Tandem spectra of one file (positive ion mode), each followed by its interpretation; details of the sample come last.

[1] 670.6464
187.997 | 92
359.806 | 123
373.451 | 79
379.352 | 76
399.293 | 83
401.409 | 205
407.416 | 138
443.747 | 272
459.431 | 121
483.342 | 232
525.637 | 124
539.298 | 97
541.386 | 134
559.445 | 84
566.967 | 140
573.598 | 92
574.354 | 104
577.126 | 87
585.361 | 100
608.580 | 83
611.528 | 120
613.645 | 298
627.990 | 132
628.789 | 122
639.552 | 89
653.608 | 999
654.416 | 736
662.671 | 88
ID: Ion formula probably C45H84NO2+. Much of the strong signal is not assigned to this ion. It comes off at 74.8 min.

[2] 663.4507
439.202 | 136 "C26H32O4P+"
495.265 | 999 "C30H40O4P+"
551.328 | 656 "C34H48O4P+"
607.390 | 169 "C38H56O4P+ (loss of C4H8)"
ID: [M+H]+ of C42H63O4P, probably Tris(2,4-di-tert-butylphenyl)phosphate, CC(C)(C)c1ccc(OP(=O)(Oc2ccc(C(C)(C)C)cc2C(C)(C)C)Oc2ccc(C(C)(C)C)cc2C(C)(C)C)c(C(C)(C)C)c1. Class: Organic phosphoric acids and derivatives. (p = 0.80). It comes off at 74.8 min.
Ranked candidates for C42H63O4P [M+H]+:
- 80% Tris(2,4-di-tert-butylphenyl)phosphate, CC(C)(C)c1ccc(OP(=O)(Oc2ccc(C(C)(C)C)cc2C(C)(C)C)Oc2ccc(C(C)(C)C)cc2C(C)(C)C)c(C(C)(C)C)c1
- 4% tris(3,5-ditert-butylphenyl) phosphate, CC(C)(C)c1cc(OP(=O)(Oc2cc(C(C)(C)C)cc(C(C)(C)C)c2)Oc2cc(C(C)(C)C)cc(C(C)(C)C)c2)cc(C(C)(C)C)c1
- 16% other

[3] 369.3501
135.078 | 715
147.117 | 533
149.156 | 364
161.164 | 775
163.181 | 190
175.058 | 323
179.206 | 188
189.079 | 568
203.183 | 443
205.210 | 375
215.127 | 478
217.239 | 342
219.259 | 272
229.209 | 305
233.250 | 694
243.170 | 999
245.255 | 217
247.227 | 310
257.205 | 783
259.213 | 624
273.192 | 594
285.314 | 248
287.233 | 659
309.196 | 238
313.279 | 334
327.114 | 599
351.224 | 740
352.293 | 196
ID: The ion is C27H45+. A better scan would help confirm this. Much of the strong signal is not assigned to this ion. It comes off at 74.9 min.

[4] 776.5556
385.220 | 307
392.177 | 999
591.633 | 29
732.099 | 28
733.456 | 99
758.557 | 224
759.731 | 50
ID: Ion formula probably C45H79NO7P+. A better scan would help confirm this. (p = 0.72). It comes off at 74.9 min.

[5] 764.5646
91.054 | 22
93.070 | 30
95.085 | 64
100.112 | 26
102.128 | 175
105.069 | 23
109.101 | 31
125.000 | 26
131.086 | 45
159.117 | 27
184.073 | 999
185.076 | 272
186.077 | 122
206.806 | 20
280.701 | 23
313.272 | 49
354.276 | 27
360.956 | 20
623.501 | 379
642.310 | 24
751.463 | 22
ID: Fragments with one fitting formula: 102.128 C6H16N+, 95.085 C7H11+. Formula: undetermined. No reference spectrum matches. It comes off at 74.9 min.

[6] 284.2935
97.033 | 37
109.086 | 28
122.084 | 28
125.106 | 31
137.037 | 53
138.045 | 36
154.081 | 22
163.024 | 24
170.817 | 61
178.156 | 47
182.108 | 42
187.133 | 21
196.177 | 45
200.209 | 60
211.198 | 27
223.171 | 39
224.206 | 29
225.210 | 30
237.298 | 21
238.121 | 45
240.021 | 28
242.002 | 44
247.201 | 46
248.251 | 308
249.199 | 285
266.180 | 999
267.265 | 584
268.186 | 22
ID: Ion formula probably C18H38NO+. It comes off at 75.0 min.

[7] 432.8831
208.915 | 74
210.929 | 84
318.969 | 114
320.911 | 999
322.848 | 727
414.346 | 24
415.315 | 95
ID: Likely inorganic or metal-containing ion. A better scan would help confirm this. (p = 0.78). It comes off at 75.1 min.

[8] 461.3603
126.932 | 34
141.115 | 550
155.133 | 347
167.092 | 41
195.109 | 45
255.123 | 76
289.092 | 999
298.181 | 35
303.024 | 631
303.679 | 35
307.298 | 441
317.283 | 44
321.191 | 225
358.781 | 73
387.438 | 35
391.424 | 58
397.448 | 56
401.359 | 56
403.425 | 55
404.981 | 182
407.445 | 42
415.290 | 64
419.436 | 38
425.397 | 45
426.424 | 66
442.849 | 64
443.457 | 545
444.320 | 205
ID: Ion formula probably C29H49O4+. Another ion of the same compound would help confirm this. Much of the strong signal is not assigned to this ion. It comes off at 75.2 min.

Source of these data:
Source: Mus musculus
Instrument: LTQ Orbitrap Velos
Extract: MPLEx chloroform/methanol, lipid phase
Method: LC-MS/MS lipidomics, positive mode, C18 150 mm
Material: brain cortex
Treatment: mock (PBS)
Time: 1 days
Strain: C57BL/6J
Title: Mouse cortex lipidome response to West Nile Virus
Keywords: omics, lipidomics, WNV
MassIVE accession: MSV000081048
